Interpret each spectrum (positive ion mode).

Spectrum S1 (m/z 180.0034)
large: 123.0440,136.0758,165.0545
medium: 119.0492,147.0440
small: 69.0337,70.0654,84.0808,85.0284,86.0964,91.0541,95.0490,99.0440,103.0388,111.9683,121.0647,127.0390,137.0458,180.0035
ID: Not annotated. Elutes at 0.3 min.

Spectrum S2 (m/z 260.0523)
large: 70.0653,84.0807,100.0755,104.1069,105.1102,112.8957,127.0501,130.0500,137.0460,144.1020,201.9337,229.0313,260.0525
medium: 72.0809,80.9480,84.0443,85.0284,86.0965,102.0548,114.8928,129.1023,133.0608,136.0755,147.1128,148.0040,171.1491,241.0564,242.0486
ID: Fragments with one fitting formula: 137.0460 C5H5N4O+, 136.0755 C8H10NO+, 130.0500 C5H8NO3+, 127.0501 C5H7N2O2+, 104.1069 C5H14NO+, 102.0548 C4H8NO2+, 100.0755 C5H10NO+, 85.0284 C4H5O2+, 84.0443 C4H6NO+, 72.0809 C4H10N+, 70.0653 C4H8N+. Tentative formulas, best first: C9H14N3O2S2+ (score 0.10, explains 53%). Elutes at 0.3 min.

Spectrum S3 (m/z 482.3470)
large: 411.2888 [C27H39O3+ loss of H9NO3],412.2920
medium: 64.9777,89.0596,90.9767,133.1013 [C10H13+],213.1643 [C16H21+],253.1945 [C19H25+],429.2988 [C27H41O4+ loss of 2 H2O + NH3],430.3027
small: 69.0702 [C5H9+],74.0135,80.1014,81.0700 [C6H9+],110.0314,119.0858 [C9H11+],143.0858 [C11H11+],158.9642,171.1172 [C13H15+],173.1324 [C13H17+],215.1794 [C16H23+],227.1788 [C17H23+],251.9125,267.9435,281.2262,318.0727,358.1937,393.2813
ID: C27H48NO6+; most likely C27H44O6 as [M+NH4]+. No structure assigned. A better scan would help confirm this. Estimated probability 0.91. Elutes at 4.5 min.
Chance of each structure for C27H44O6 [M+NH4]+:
28% CC(CC=CC(CO)C(=O)O)C1CCC2C3C(O)CC4CC(O)CCC4(C)C3CC(O)C12C
4% CC(=CCCC(C)C1CCC2C3C(O)CC4CC(O)CC(O)C4(C)C3CC(O)C12C)C(=O)O
68% something else

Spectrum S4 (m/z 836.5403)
large: 184.0733 [C5H15NO4P+]
medium: 86.0963 [C5H12N+],185.0768
small: 55.0546,57.0703 [C4H9+],60.0811,67.0544,71.0857 [C5H11+],79.0542 [C6H7+],81.0699 [C6H9+],85.1012,91.0540 [C7H7+],93.0699 [C7H9+],95.0855 [C7H11+],97.1012,104.1069 [C5H14NO+],105.0698 [C8H9+],117.0699 [C9H9+],119.0855 [C9H11+],124.9999 [C2H6O4P+],131.0856 [C10H11+],133.1012,186.0776,207.9982,339.2890,357.6861,637.6108,726.4017
ID: Tentative composition C46H79NO10P+. Estimated probability 0.69. Elutes at 5.1 min.

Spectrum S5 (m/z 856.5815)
large: 86.0963 [C5H12N+],146.9818 [C2H5NaO4P+]
medium: 57.0703 [C4H9+],71.0731,95.0855 [C7H11+]
small: 51.0490,67.9601,71.0859 [C5H11+],81.0699 [C6H9+],91.0540 [C7H7+],124.9379,131.0850 [C10H11+],135.1070,136.0164,142.9478,157.1337,162.8660,230.2524,269.1410,329.8051,355.0941,408.3946,444.8241,488.4526,512.0759,791.0120,807.0397
ID: Likely the lipid PC 40:6 (C48H84NO8P, [M+Na]+). Estimated probability 0.84. Elutes at 5.8 min.

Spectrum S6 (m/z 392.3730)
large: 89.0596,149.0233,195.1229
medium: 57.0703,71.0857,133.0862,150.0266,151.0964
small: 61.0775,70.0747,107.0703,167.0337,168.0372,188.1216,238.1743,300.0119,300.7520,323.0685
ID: Composition C22H50NO4+; not identified further. Elutes at 6.6 min.

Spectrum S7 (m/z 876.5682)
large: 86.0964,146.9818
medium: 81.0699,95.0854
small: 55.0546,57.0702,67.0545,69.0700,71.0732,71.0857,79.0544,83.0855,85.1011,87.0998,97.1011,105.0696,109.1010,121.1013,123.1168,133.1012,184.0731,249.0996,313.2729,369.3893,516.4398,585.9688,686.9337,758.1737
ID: Fragments with one fitting formula: 109.1010 C8H13+, 95.0854 C7H11+, 86.0964 C5H12N+, 83.0855 C6H11+, 81.0699 C6H9+, 67.0545 C5H7+, 57.0702 C4H9+. Elutes at 8.3 min.

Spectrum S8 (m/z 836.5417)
large: 57.0702 [C4H9+],71.0857 [C5H11+],81.0699 [C6H9+],184.0732 [C5H15NO4P+]
medium: 67.0545 [C5H7+],69.0701 [C5H9+],79.0543 [C6H7+],83.0855 [C6H11+],85.1013 [C6H13+],86.0965 [C5H12N+],91.0541 [C7H7+],93.0697 [C7H9+],95.0854 [C7H11+],97.1011 [C7H13+],105.0698 [C8H9+],109.1012 [C8H13+],119.0855 [C9H11+],131.0855 [C10H11+],143.0853 [C11H11+],207.9983,341.3054 [C21H41O3+],385.2730 [C25H37O3+]
small: 105.0150,107.0854 [C8H11+],339.2888 [C21H39O3+],381.4195,386.3685,775.5253 [C45H76O8P+ loss of CH3NO2]
ID: C46H79NO10P+; most likely C46H78NO10P as [M+H]+. No structure assigned. Estimated probability 0.89. Elutes at 8.4 min.

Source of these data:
Organism or sample type: Mus sp.
Mass spectrometer: Q Exactive
Sample: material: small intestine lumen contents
Dataset: Mice GI lumen contents
Accession: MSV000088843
